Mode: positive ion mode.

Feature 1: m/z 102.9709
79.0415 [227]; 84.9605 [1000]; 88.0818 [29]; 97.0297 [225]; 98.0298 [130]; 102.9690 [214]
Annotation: Reads as inorganic or metal-containing ion. A better scan would help confirm this. Observed at 289 s.

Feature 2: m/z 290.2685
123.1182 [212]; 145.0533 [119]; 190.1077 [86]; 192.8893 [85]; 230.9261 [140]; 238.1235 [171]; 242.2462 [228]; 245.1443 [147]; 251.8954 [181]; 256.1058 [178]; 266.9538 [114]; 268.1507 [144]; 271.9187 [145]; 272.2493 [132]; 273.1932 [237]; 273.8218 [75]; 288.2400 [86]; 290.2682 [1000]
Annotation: Ion formula probably C16H36NO3+. A better scan would help confirm this. Observed at 285 s.

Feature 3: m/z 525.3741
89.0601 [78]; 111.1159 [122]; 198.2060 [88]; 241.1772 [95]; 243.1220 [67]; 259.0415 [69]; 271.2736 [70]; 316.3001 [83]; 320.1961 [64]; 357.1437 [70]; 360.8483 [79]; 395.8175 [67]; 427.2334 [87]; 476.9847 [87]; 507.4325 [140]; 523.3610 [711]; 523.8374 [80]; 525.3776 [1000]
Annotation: Ion formula C28H54NaO7+; adduct and structure open. A better scan would help confirm this. Observed at 467 s.

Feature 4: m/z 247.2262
86.1050 [95]; 89.0583 [70]; 103.0755 [88] (C5H11O2+); 149.0116 [43]; 159.1416 [152]; 167.0230 [68]; 173.1529 [65] (C10H21O2+ loss of C4H10O); 185.1269 [65]; 191.0581 [74]; 211.1994 [56]; 221.0797 [64]; 229.2164 [1000] (C14H29O2+ loss of H2O); 230.2179 [218]; 237.1574 [94]; 241.8763 [75]; 247.2258 [737] (C14H31O3+ precursor)
Annotation: Ion formula probably C14H31O3+. A better scan would help confirm this. Observed at 419 s.

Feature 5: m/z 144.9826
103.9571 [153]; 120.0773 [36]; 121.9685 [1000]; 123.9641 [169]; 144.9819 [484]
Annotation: Reads as inorganic or metal-containing ion. Observed at 521 s.

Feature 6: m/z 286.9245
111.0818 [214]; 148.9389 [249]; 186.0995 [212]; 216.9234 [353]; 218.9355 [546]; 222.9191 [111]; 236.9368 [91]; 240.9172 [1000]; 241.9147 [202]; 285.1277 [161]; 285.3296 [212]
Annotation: Reads as inorganic or metal-containing ion. A better scan would help confirm this. Observed at 596 s.

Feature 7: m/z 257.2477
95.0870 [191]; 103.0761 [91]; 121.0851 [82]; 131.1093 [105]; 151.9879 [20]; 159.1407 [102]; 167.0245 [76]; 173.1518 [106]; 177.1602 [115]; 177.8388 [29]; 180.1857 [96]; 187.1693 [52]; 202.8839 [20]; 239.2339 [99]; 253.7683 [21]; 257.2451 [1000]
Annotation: Ion C16H33O2+, likely [M+H]+ of C16H32O2; structure open. Observed at 457 s.

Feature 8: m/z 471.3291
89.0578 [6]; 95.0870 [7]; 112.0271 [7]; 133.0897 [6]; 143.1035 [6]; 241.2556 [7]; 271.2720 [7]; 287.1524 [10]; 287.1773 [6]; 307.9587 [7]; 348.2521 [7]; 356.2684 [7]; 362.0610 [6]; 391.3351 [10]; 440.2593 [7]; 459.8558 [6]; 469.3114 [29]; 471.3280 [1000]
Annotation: Ion formula C24H48NaO7+; adduct and structure open. Another ion of the same compound would help confirm this. Observed at 420 s.

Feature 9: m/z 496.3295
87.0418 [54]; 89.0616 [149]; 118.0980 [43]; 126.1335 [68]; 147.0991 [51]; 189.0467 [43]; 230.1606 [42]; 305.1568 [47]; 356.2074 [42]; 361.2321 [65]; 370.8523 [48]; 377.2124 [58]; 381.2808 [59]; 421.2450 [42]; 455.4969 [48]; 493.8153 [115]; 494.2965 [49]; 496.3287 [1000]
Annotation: Small ions: 118.0980 C4H12N3O+, 89.0616 C4H9O2+. Often a marker: 89.0616 (polyethylene glycol unit); isomers are possible. Observed at 448 s.

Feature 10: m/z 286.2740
81.0736 [40]; 119.0789 [29]; 169.0542 [29]; 170.2001 [30]; 185.0915 [29]; 197.1909 [114] (C13H25O+ loss of C4H11NO); 210.8862 [35]; 229.0777 [50]; 235.0731 [42]; 238.2535 [234] (C16H32N+ loss of CH4O2); 250.2556 [47] (C17H32N+ loss of 2 H2O); 251.2344 [36]; 255.1032 [61]; 263.1472 [29]; 268.2634 [1000] (C17H34NO+ loss of H2O); 268.3061 [45]; 269.2662 [211]; 286.2752 [67] (C17H36NO2+ precursor)
Annotation: Ion C17H36NO2+, likely [M+H]+ of C17H35NO2; structure open. A better scan would help confirm this. Observed at 311 s.

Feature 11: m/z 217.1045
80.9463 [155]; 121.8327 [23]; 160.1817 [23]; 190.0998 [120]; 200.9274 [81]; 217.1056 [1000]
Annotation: Reads as inorganic or metal-containing ion. A better scan would help confirm this. Observed at 549 s.

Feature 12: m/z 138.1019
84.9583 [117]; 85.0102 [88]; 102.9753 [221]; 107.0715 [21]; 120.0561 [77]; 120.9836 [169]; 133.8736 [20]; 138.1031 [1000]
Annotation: Ion C7H12N3+, likely [M+H]+ of C7H11N3; structure open. Observed at 597 s.

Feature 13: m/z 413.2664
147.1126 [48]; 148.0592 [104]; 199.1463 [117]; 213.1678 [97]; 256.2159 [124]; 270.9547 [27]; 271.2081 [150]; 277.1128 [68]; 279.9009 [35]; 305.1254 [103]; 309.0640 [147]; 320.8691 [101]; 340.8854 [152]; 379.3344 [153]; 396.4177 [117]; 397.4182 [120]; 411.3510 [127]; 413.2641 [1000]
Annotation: Ion formula probably C24H38NaO4+. A better scan would help confirm this. Observed at 503 s.

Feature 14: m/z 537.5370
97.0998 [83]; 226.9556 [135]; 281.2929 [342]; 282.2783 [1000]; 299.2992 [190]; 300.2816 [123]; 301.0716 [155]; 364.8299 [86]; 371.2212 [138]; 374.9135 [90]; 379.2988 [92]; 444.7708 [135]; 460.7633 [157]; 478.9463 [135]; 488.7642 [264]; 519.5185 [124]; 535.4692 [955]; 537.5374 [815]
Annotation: Ion formula probably C34H69N2O2+. Observed at 540 s.

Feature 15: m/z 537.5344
237.2198 [35]; 281.2937 [203] (C18H37N2+); 282.2789 [1000] (C18H36NO+); 283.2799 [153]; 285.8073 [27]; 299.3070 [461] (C18H39N2O+); 300.3040 [49]; 300.3247 [57] (C19H42NO+); 321.8741 [30]; 367.3168 [27]; 371.0895 [32]; 448.8281 [27]; 454.0480 [32]; 471.3813 [45]; 477.2960 [46]; 482.7625 [27]; 535.4725 [143]; 537.5338 [746] (C34H69N2O2+ precursor)
Annotation: Tentatively N-[2-(hexadecanoylamino)ethyl]hexadecanamide, CCCCCCCCCCCCCCCC(=O)NCCNC(=O)CCCCCCCCCCCCCCC or a related isomer (C34H68N2O2, [M+H]+). A better scan would help confirm this. Observed at 531 s.
Chance of each structure for C34H68N2O2 [M+H]+: N-[2-(hexadecanoylamino)ethyl]hexadecanamide, CCCCCCCCCCCCCCCC(=O)NCCNC(=O)CCCCCCCCCCCCCCC (59%) | something else (41%)

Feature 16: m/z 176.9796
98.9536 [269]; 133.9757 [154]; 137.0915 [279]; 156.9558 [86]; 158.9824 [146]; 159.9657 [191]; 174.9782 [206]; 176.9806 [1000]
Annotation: Ion formula probably C6H2NaO5+. Another ion of the same compound would help confirm this. Observed at 286 s.

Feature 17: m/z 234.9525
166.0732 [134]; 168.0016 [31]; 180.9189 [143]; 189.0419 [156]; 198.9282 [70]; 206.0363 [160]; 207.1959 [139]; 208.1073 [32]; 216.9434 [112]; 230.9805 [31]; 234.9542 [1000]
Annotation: Reads as inorganic or metal-containing ion. A better scan would help confirm this. Observed at 261 s.

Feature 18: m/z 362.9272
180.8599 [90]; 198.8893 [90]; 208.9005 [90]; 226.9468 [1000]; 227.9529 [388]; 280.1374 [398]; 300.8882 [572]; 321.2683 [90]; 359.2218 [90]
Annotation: Reads as inorganic or metal-containing ion. A better scan would help confirm this. Observed at 552 s.

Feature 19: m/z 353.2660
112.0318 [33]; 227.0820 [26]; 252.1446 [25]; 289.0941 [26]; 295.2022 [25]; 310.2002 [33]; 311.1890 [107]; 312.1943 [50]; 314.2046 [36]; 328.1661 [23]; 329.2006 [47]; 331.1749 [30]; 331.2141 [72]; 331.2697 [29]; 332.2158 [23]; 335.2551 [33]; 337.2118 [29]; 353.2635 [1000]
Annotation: Ion formula probably C19H38NaO4+. Another ion of the same compound would help confirm this. Observed at 427 s.

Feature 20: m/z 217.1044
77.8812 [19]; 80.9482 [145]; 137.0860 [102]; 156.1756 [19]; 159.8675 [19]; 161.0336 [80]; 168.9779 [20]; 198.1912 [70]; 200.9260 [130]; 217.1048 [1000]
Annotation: Reads as inorganic or metal-containing ion. A better scan would help confirm this. Observed at 556 s.

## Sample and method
Source: Homo sapiens
MS platform: maXis
Study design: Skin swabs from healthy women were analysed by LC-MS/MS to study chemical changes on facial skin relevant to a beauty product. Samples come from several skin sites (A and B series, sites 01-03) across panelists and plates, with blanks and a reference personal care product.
Extract: ethanol-water 1:1
Clinical group: healthy
Material: facial skin swab
Method: C18 reverse phase, ESI positive, maXis
Data set: Shiseido skin samples
Keywords: skin, beauty products
